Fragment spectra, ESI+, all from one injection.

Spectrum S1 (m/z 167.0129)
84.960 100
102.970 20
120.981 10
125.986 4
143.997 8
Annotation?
Likely inorganic or metal-containing ion. (p = 0.80). It comes off at 1.5 min.

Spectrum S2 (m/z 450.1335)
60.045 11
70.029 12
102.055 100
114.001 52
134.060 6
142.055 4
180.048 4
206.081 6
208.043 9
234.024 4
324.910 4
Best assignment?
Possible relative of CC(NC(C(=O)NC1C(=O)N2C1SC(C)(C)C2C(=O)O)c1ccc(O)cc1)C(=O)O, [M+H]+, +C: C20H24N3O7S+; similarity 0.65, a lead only. Formula candidates: C20H24N3O7S+, score 0.79. Top candidate: [M+H]+ of C20H23N3O7S. If C20H24N3O7S+: main product ions: 208.043 C10H10NO2S+, 206.081 C11H12NO3+, 134.060 C8H8NO+, 114.001 C4H4NOS+, 102.055 C4H8NO2+, 70.029 C3H4NO+, 60.045 C2H6NO+. It comes off at 2.9 min.

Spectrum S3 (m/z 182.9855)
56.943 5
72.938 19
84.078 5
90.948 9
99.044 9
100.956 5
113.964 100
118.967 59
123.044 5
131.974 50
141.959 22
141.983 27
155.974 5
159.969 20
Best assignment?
Likely inorganic or metal-containing ion. (p = 0.80). It comes off at 4.3 min.

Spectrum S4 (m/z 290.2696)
58.065 6 C3H8N+
74.060 10 C3H8NO+
84.113 6
88.076 8 C4H10NO+
118.086 6 C5H12NO2+ (loss of C11H24O)
122.081 8 C4H12NO3+ (loss of C12H24)
242.248 35 C15H32NO+ (loss of CH4O2)
290.269 100 C16H36NO3+ precursor
Best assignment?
C16H36NO3+; most likely C16H35NO3 as [M+H]+. No structure assigned. Class: Organonitrogen compounds. (p = 0.87). It comes off at 4.3 min.
Candidates for C16H35NO3 [M+H]+, with the chance of each: N,N-bis(2-hydroxyethyl)dodecan-1-amine oxide, CCCCCCCCCCCC[N+]([O-])(CCO)CCO (0.49); none of these (0.51)

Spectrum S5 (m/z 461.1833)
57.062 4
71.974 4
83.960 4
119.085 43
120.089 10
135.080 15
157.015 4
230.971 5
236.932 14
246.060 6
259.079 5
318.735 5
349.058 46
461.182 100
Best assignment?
Not annotated. It comes off at 7.2 min.

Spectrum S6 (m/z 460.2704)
73.914 4
85.077 5
119.086 100 C9H11+
135.081 26 C9H11O+
153.176 5
235.052 8
236.057 5
292.118 10 C15H18NO5+ (loss of C11H20O)
348.180 8 C19H26NO5+ (loss of C7H12O)
Best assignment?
Best ion formula, uncertain: C26H38NO6+. A better scan would help confirm this. (p = 0.69). It comes off at 7.3 min.

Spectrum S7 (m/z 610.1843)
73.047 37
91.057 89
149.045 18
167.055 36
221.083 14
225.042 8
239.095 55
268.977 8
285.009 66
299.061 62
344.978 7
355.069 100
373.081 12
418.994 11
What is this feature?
Likely siloxane background ion. (p = 0.95). It comes off at 8.2 min.

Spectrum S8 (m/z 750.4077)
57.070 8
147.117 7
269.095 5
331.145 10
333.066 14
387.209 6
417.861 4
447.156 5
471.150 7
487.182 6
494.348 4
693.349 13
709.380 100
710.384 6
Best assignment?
Unknown. It comes off at 9.2 min.

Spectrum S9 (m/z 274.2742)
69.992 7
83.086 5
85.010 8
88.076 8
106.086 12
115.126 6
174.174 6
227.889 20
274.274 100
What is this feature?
Best ion formula, uncertain: C16H36NO2+. It comes off at 9.4 min.

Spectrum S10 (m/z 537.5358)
69.887 4
96.893 3
271.848 4
281.295 29 C18H37N2+
282.279 100 C18H36NO+
299.304 18
328.406 5
360.410 4
380.956 5
Which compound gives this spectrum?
[M+H]+ of C34H68N2O2; a weak lead is N-[2-(hexadecanoylamino)ethyl]hexadecanamide, CCCCCCCCCCCCCCCC(=O)NCCNC(=O)CCCCCCCCCCCCCCC or something close to it. A better scan would help confirm this. (p = 0.53). It comes off at 9.9 min.
Candidates for C34H68N2O2 [M+H]+, with the chance of each: N-[2-(hexadecanoylamino)ethyl]hexadecanamide, CCCCCCCCCCCCCCCC(=O)NCCNC(=O)CCCCCCCCCCCCCCC (0.53); none of these (0.47)

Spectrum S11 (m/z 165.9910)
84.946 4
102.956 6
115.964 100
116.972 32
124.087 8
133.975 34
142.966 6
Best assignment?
Likely inorganic or metal-containing ion. (p = 0.80). It comes off at 10.3 min.

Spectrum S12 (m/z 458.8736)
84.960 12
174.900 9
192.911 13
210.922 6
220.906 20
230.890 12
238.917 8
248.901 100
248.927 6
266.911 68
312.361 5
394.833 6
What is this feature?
Likely inorganic or metal-containing ion. (p = 0.80). It comes off at 10.3 min.

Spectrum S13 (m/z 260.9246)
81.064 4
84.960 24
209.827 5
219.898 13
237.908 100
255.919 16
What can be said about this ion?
Likely inorganic or metal-containing ion. (p = 0.80). It comes off at 10.4 min.

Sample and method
Mass spectrometer: Q Exactive
Material: drug tablet or capsule
Treatment: Amoxicillin
Extract: methanol-water (1:1)
Method: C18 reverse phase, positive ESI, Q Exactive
Drug class: beta-lactam
Project: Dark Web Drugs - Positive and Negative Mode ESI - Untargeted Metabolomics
